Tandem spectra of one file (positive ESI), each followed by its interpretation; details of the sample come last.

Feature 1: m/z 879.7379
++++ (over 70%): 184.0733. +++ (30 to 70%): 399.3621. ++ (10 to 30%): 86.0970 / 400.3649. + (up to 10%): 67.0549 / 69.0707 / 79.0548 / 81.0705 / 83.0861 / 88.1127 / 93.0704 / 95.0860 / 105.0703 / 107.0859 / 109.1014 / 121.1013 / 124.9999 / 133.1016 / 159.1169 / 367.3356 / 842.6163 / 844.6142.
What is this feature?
By mass alone: 109.1014 C8H13+, 95.0860 C7H11+, 88.1127 C5H14N+, 86.0970 C5H12N+, 81.0705 C6H9+, 69.0707 C5H9+, 67.0549 C5H7+. Eluted at 11.5 min.

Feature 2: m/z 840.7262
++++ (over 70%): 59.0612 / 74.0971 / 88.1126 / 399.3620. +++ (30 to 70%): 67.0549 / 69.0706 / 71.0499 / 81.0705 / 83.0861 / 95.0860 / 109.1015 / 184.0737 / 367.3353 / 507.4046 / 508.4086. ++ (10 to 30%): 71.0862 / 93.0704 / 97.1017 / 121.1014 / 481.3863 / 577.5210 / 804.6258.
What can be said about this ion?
By mass alone: 121.1014 C9H13+, 109.1015 C8H13+, 97.1017 C7H13+, 95.0860 C7H11+, 93.0704 C7H9+, 88.1126 C5H14N+, 83.0861 C6H11+, 81.0705 C6H9+, 74.0971 C4H12N+, 71.0862 C5H11+, 69.0706 C5H9+, 67.0549 C5H7+, 59.0612 C2H7N2+. Eluted at 11.5 min.

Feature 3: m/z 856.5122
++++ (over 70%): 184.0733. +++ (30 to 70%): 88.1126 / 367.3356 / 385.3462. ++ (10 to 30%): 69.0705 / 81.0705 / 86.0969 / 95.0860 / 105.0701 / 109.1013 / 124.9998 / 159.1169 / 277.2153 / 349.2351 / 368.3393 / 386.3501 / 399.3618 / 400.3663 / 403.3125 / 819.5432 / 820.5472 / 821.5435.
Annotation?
By mass alone: 159.1169 C12H15+, 109.1013 C8H13+, 105.0701 C8H9+, 95.0860 C7H11+, 88.1126 C5H14N+, 86.0969 C5H12N+, 81.0705 C6H9+, 69.0705 C5H9+. Eluted at 11.5 min.

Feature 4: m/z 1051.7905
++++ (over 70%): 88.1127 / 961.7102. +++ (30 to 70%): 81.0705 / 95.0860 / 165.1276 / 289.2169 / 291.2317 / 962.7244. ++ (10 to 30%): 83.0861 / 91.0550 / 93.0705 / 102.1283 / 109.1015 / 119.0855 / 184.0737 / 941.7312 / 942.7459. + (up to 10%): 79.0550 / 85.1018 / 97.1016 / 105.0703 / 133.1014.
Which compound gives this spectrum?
By mass alone: 133.1014 C10H13+, 119.0855 C9H11+, 109.1015 C8H13+, 105.0703 C8H9+, 102.1283 C6H16N+, 97.1016 C7H13+, 95.0860 C7H11+, 93.0705 C7H9+, 91.0550 C7H7+, 88.1127 C5H14N+, 85.1018 C6H13+, 83.0861 C6H11+, 81.0705 C6H9+, 79.0550 C6H7+. Eluted at 11.6 min.

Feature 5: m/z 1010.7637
++++ (over 70%): 291.2317 [C19H31O2+] / 961.7124 [C60H97O9+ (CH7NO lost)]. +++ (30 to 70%): 165.1273 [C11H17O+] / 289.2161 [C19H29O2+] / 962.7151. ++ (10 to 30%): 81.0705 [C6H9+] / 109.0652 [C7H9O+]. + (up to 10%): 93.0704 [C7H9+] / 95.0861 [C7H11+] / 105.0703 [C8H9+] / 107.0861 [C8H11+] / 121.0649 [C8H9O+] / 121.1014 [C9H13+] / 163.1115 [C11H15O+] / 191.1432 [C13H19O+] / 235.1691 [C15H23O2+] / 261.2212 [C18H29O+] / 290.2192 / 292.2351 / 345.2427 [C22H33O3+] / 347.2574 [C22H35O3+] / 653.4790 [C41H65O6+].
What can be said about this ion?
Best ion formula, uncertain: C61H104NO10+. Confidence 0.59. Eluted at 11.6 min.

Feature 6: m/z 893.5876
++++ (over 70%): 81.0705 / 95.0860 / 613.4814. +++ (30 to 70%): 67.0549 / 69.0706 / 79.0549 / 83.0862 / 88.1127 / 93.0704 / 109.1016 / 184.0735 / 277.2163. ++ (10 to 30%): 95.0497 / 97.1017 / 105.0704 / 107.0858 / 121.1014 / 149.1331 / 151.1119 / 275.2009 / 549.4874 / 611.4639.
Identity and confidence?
By mass alone: 149.1331 C11H17+, 121.1014 C9H13+, 109.1016 C8H13+, 107.0858 C8H11+, 105.0704 C8H9+, 97.1017 C7H13+, 95.0860 C7H11+, 93.0704 C7H9+, 88.1127 C5H14N+, 83.0862 C6H11+, 81.0705 C6H9+, 79.0549 C6H7+, 69.0706 C5H9+, 67.0549 C5H7+. Eluted at 11.6 min.

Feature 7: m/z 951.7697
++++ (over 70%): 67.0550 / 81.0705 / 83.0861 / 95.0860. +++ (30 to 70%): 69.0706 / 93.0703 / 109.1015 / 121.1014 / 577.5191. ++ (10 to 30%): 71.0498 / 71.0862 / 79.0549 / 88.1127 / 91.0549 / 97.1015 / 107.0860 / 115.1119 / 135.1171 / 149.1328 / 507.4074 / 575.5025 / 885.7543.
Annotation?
By mass alone: 149.1328 C11H17+, 135.1171 C10H15+, 121.1014 C9H13+, 109.1015 C8H13+, 107.0860 C8H11+, 97.1015 C7H13+, 95.0860 C7H11+, 93.0703 C7H9+, 91.0549 C7H7+, 88.1127 C5H14N+, 83.0861 C6H11+, 81.0705 C6H9+, 79.0549 C6H7+, 71.0862 C5H11+, 69.0706 C5H9+, 67.0550 C5H7+. Commonly read as 91.0549 (benzyl or tropylium), though other structures fit. Eluted at 11.6 min.

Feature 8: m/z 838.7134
++++ (over 70%): 59.0612 / 88.1126. +++ (30 to 70%): 67.0549 [C5H7+] / 81.0705 [C6H9+] / 95.0860 [C7H11+] / 109.1016 [C8H13+] / 367.3374 [C27H43+]. ++ (10 to 30%): 69.0706 [C5H9+] / 71.0497 [C4H7O+] / 74.0971 / 79.0549 [C6H7+] / 83.0862 [C6H11+] / 93.0705 [C7H9+] / 107.0858 [C8H11+] / 119.0857 [C9H11+] / 121.1018 [C9H13+] / 159.1172 [C12H15+] / 184.0732 [C9H12O4+•] / 399.3615 [C28H47O+] / 403.3117 [C25H41NO3+•] / 507.4056 [C31H55O5+] / 757.6342 [C48H85O6+ (C2H11NO2 lost)].
Annotation?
Best ion formula, uncertain: C50H96NO8+. Likely class: Glycerolipids. A better scan would help confirm this. Confidence 0.86. Eluted at 11.6 min.

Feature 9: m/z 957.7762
++++ (over 70%): 957.7734 [C57H106NaO9+ precursor]. ++ (10 to 30%): 88.1126 / 381.2607 / 675.5149 [C39H72NaO7+] / 701.5320 [C41H74NaO7+]. + (up to 10%): 67.0550 [C5H7+] / 69.0706 [C5H9+] / 71.0863 [C5H11+] / 79.0548 [C6H7+] / 81.0705 [C6H9+] / 83.0862 [C6H11+] / 91.0548 [C7H7+] / 93.0705 [C7H9+] / 95.0860 [C7H11+] / 109.1016 [C8H13+] / 121.1015 [C9H13+] / 282.2788 / 382.2639 / 577.5157 [C35H70NaO4+] / 702.5352 / 875.7165 / 876.7112.
What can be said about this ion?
Best ion formula, uncertain: C57H106NaO9+. Eluted at 11.6 min.

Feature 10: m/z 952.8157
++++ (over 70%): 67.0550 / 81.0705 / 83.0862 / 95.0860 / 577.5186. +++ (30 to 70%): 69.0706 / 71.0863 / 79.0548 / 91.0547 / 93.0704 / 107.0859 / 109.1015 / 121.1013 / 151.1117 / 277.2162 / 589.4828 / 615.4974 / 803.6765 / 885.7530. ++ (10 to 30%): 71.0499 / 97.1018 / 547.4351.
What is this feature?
By mass alone: 121.1013 C9H13+, 109.1015 C8H13+, 107.0859 C8H11+, 97.1018 C7H13+, 95.0860 C7H11+, 93.0704 C7H9+, 91.0547 C7H7+, 83.0862 C6H11+, 81.0705 C6H9+, 79.0548 C6H7+, 71.0863 C5H11+, 69.0706 C5H9+, 67.0550 C5H7+. Commonly read as 91.0547 (benzyl or tropylium), though other structures fit. Eluted at 11.6 min.

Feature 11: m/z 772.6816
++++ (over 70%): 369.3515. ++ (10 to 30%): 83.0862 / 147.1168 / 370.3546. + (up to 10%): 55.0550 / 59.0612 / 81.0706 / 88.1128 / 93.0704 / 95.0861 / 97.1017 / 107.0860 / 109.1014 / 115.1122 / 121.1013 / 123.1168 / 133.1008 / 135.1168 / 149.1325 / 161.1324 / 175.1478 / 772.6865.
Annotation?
By mass alone: 135.1168 C10H15+, 109.1014 C8H13+, 95.0861 C7H11+, 88.1128 C5H14N+, 83.0862 C6H11+, 81.0706 C6H9+, 59.0612 C2H7N2+. Eluted at 11.6 min.

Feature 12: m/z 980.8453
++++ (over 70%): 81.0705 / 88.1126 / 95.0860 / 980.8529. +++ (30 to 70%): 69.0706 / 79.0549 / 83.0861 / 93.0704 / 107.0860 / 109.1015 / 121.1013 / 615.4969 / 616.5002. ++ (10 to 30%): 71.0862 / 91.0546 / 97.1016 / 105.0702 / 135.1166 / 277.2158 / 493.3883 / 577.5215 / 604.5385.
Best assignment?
By mass alone: 121.1013 C9H13+, 109.1015 C8H13+, 107.0860 C8H11+, 105.0702 C8H9+, 97.1016 C7H13+, 95.0860 C7H11+, 93.0704 C7H9+, 91.0546 C7H7+, 88.1126 C5H14N+, 83.0861 C6H11+, 81.0705 C6H9+, 79.0549 C6H7+, 71.0862 C5H11+, 69.0706 C5H9+. Commonly read as 91.0546 (benzyl or tropylium), though other structures fit. Eluted at 11.6 min.

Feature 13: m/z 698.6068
++++ (over 70%): 369.3514 [C27H45+]. ++ (10 to 30%): 69.0706 [C5H9+] / 81.0705 [C6H9+] / 83.0861 [C6H11+] / 95.0860 [C7H11+] / 109.1015 [C8H13+] / 135.1169 [C10H15+] / 147.1167 [C11H15+] / 161.1324 [C12H17+] / 175.1481 [C13H19+] / 367.3357 [C27H43+] / 370.3548. + (up to 10%): 67.0549 [C5H7+] / 93.0704 [C7H9+] / 97.1017 [C7H13+] / 105.0701 [C8H9+] / 107.0859 [C8H11+] / 119.0858 [C9H11+] / 121.1014 [C9H13+] / 123.1168 [C9H15+] / 133.1011 [C10H13+] / 149.1326 [C11H17+].
Which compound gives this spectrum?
Likely formula C45H76O4 ([M+NH4]+, ion C45H80NO4+). Confidence 0.79. Eluted at 11.6 min.

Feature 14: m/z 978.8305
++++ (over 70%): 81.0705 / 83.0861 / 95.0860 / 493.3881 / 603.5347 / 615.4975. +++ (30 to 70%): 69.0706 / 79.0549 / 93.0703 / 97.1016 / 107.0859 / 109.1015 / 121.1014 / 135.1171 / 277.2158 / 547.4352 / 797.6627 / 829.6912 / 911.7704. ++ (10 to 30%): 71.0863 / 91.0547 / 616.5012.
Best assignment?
By mass alone: 135.1171 C10H15+, 121.1014 C9H13+, 109.1015 C8H13+, 107.0859 C8H11+, 97.1016 C7H13+, 95.0860 C7H11+, 93.0703 C7H9+, 91.0547 C7H7+, 83.0861 C6H11+, 81.0705 C6H9+, 79.0549 C6H7+, 71.0863 C5H11+, 69.0706 C5H9+. Commonly read as 91.0547 (benzyl or tropylium), though other structures fit. Eluted at 11.7 min.

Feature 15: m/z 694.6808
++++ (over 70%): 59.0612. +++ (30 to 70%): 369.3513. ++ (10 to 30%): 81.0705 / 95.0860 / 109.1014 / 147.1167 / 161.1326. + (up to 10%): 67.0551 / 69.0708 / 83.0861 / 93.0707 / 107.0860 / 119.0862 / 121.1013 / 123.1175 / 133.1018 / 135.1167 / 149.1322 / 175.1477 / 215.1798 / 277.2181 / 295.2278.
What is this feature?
By mass alone: 161.1326 C12H17+, 121.1013 C9H13+, 109.1014 C8H13+, 107.0860 C8H11+, 95.0860 C7H11+, 83.0861 C6H11+, 81.0705 C6H9+, 59.0612 C2H7N2+. Formula candidates: C43H88N3O3+ 0.33. Eluted at 11.7 min.

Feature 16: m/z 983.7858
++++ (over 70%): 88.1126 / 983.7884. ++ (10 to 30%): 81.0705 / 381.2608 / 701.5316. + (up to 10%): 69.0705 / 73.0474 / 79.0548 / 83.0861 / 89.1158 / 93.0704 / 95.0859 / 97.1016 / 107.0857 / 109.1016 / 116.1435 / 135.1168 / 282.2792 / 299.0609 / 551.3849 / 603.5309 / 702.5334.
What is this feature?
Best ion formula, uncertain: C59H108NaO9+. Eluted at 11.7 min.

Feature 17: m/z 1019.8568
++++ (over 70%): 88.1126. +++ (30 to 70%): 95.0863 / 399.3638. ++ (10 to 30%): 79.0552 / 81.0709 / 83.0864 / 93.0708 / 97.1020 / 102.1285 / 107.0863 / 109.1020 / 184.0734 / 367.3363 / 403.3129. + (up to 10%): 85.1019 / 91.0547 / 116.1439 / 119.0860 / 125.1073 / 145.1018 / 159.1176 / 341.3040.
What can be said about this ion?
By mass alone: 159.1176 C12H15+, 145.1018 C11H13+, 125.1073 C7H13N2+, 119.0860 C9H11+, 116.1439 C7H18N+, 109.1020 C8H13+, 107.0863 C8H11+, 102.1285 C6H16N+, 97.1020 C7H13+, 95.0863 C7H11+, 93.0708 C7H9+, 91.0547 C7H7+, 88.1126 C5H14N+, 85.1019 C6H13+, 83.0864 C6H11+, 81.0709 C6H9+, 79.0552 C6H7+. Eluted at 11.7 min.

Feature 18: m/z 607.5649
++++ (over 70%): 607.5654 [C39H75O4+ precursor]. +++ (30 to 70%): 57.0707 [C4H9+] / 71.0862 [C5H11+]. ++ (10 to 30%): 67.0550 [C5H7+] / 81.0705 [C6H9+] / 83.0861 [C6H11+] / 85.1017 [C6H13+] / 95.0860 [C7H11+] / 97.1016 [C7H13+] / 109.1016 [C8H13+]. + (up to 10%): 55.0550 [C4H7+] / 58.0659 / 59.0612 / 69.0706 [C5H9+] / 91.9363 / 96.0894 / 111.1174 [C8H15+] / 123.1169 [C9H15+] / 137.1326 [C10H17+] / 267.2686 [C18H35O+] / 369.3546 / 524.8251.
Identity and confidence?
Likely formula C39H76O5 ([M+H-H2O]+, ion C39H75O4+). Likely class: Glycerolipids. Confidence 0.88. Eluted at 11.7 min.

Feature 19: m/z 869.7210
++++ (over 70%): 613.4824 [C37H66NaO5+]. +++ (30 to 70%): 67.0550 [C5H7+] / 71.0862 [C5H11+] / 81.0705 [C6H9+] / 93.0704 [C7H9+] / 95.0860 [C7H11+] / 179.1429 [C12H19O+] / 277.2161 / 575.5037 / 589.4827. ++ (10 to 30%): 69.0706 [C5H9+] / 79.0549 [C6H7+] / 83.0862 [C6H11+] / 91.0548 [C7H7+] / 99.0809 [C6H11O+] / 105.0703 [C8H9+] / 107.0859 [C8H11+] / 109.1015 [C8H13+] / 121.1014 [C9H13+] / 151.1118 [C10H15O+] / 161.1323 [C12H17+] / 614.4861.
Identity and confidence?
Best ion formula, uncertain: C53H98NaO7+. Eluted at 11.7 min.

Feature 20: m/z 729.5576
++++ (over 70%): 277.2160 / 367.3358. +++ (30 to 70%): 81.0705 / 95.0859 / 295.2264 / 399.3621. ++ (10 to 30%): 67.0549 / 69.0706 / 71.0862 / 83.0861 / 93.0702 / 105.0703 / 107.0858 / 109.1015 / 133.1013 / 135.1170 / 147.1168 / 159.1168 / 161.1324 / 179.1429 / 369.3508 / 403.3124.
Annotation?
By mass alone: 135.1170 C10H15+, 133.1013 C10H13+, 109.1015 C8H13+, 107.0858 C8H11+, 105.0703 C8H9+, 95.0859 C7H11+, 93.0702 C7H9+, 83.0861 C6H11+, 81.0705 C6H9+, 71.0862 C5H11+, 69.0706 C5H9+, 67.0549 C5H7+. Formula candidates: C45H78O5P+ 0.14. Eluted at 11.7 min.

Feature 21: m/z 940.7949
++++ (over 70%): 613.4815 [C39H65O5+] / 615.4977 [C39H67O5+]. +++ (30 to 70%): 67.0550 [C5H7+] / 81.0705 [C6H9+] / 93.0703 [C7H9+] / 95.0860 [C7H11+] / 277.2160 [C18H29O2+] / 601.5176 [C39H69O4+] / 940.7910 [C59H106NO7+ precursor]. ++ (10 to 30%): 71.0863 [C5H11+] / 79.0548 [C6H7+] / 83.0861 [C6H11+] / 91.0547 [C7H7+] / 105.0702 [C8H9+] / 107.0860 [C8H11+] / 109.1016 [C8H13+] / 121.1012 [C9H13+] / 135.1171 [C10H15+] / 179.1428 [C12H19O+] / 184.0733 [C9H12O4+•] / 614.4857 / 616.5012.
Annotation?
Best ion formula, uncertain: C59H106NO7+. Confidence 0.55. Eluted at 11.7 min.

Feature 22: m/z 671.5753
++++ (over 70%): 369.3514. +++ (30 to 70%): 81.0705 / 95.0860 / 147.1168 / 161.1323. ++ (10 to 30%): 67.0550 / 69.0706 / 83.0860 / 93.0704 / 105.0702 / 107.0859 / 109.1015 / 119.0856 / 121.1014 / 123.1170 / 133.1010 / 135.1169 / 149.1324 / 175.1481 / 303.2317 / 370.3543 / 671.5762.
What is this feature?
By mass alone: 135.1169 C10H15+, 123.1170 C9H15+, 121.1014 C9H13+, 119.0856 C9H11+, 109.1015 C8H13+, 107.0859 C8H11+, 105.0702 C8H9+, 95.0860 C7H11+, 93.0704 C7H9+, 83.0860 C6H11+, 81.0705 C6H9+, 69.0706 C5H9+, 67.0550 C5H7+. Formula candidates: C47H75O2+ 0.49. Eluted at 11.7 min.

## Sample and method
Sample: run type: pooled QC
Data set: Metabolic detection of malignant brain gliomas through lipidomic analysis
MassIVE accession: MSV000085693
